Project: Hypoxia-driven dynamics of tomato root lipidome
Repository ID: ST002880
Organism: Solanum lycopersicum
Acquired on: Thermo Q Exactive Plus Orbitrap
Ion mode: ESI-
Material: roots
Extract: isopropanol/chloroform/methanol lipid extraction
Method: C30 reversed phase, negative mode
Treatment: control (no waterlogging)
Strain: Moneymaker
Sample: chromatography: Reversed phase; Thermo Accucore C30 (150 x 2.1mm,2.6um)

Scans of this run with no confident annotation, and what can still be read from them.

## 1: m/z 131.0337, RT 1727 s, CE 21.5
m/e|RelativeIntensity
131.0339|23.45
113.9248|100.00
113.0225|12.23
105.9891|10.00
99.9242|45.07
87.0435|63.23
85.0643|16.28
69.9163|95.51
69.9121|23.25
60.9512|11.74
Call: Precursor loses CO2 to 87.0435. The spectrum may be mixed.

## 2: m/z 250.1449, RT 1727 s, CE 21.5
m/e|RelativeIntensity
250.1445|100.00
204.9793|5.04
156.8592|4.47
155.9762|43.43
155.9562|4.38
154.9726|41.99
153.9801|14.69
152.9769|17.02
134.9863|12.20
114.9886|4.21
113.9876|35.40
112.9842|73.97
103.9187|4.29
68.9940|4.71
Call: Reads as inorganic or metal-containing ion. The spectrum may be mixed.

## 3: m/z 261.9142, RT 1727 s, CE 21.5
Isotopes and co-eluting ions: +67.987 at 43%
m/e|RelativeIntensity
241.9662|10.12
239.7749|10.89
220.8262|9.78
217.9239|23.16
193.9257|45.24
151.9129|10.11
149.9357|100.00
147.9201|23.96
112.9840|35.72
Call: Reads as inorganic or metal-containing ion.
